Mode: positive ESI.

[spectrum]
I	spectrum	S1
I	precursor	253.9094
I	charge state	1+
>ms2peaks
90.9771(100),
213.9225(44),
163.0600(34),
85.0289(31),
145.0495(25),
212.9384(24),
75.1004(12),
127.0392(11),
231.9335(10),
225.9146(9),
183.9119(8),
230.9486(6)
Likely inorganic or metal-containing ion. RT = 3.0 min

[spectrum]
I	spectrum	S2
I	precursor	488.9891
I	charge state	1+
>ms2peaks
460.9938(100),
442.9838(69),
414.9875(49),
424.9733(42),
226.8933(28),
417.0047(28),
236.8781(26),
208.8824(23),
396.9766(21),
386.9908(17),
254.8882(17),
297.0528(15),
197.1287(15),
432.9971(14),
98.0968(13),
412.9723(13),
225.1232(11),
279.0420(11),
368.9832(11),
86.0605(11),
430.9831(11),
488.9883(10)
Precursor loses CO to 460.9938, CH2O2 to 442.9838, CH2O2 + H2O to 424.9733. Fragments with one fitting formula: 98.0968 C6H12N+, 86.0605 C4H8NO+. No formula scored well. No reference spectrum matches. RT = 2.9 min

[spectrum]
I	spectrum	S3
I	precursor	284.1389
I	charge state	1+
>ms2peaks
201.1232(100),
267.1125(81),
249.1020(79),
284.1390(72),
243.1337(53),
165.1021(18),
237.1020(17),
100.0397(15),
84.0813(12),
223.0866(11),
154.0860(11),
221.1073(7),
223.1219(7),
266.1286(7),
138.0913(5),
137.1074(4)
Precursor loses NH3 to 267.1125, H2O + NH3 to 249.1020. Likely formula C16H17N3O2 ([M+H]+, ion C16H18N3O2+). A better scan would help confirm this. RT = 3.0 min

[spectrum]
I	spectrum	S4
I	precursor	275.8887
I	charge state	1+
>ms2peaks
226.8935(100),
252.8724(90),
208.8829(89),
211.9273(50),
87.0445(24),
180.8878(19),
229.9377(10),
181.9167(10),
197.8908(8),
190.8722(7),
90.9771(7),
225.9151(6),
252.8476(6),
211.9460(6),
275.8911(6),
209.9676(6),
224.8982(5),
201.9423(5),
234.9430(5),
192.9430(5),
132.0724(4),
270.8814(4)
Likely inorganic or metal-containing ion. RT = 3.0 min

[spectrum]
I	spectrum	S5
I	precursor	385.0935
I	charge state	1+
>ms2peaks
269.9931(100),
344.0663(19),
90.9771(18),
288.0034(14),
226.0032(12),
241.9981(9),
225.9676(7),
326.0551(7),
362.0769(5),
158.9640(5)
Likely iron adduct ion: FeC16H25O7+. RT = 2.9 min

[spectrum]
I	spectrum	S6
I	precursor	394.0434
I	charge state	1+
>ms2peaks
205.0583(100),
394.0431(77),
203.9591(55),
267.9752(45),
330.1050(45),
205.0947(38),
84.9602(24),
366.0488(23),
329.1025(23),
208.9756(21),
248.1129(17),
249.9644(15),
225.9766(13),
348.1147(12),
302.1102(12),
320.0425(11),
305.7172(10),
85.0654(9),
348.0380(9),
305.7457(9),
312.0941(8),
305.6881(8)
Precursor loses CO to 366.0488, C2H2O3 to 320.0425. Fragments with one fitting formula: 85.0654 C5H9O+. Formula candidates: C13H16NO11S+ (57% of fragment height). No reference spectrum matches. RT = 2.9 min

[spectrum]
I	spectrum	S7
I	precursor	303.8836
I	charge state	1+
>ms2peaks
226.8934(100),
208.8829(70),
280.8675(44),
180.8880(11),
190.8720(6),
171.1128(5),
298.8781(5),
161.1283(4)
Likely inorganic or metal-containing ion. RT = 3.0 min

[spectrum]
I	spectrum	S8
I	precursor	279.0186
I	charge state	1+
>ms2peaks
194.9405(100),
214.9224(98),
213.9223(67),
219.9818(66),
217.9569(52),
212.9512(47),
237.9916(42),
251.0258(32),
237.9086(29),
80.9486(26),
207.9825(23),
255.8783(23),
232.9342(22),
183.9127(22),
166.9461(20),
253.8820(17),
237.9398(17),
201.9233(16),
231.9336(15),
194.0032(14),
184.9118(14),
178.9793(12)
Likely inorganic or metal-containing ion. RT = 3.0 min

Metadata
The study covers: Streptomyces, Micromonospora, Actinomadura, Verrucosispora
Acquired on: Q Exactive
Material: bacterial culture crude extract
Extract: ethyl acetate
Strain: PTE-076
Method: Q Exactive, C18, positive mode
Medium: medium A1
Time: 7 days
Data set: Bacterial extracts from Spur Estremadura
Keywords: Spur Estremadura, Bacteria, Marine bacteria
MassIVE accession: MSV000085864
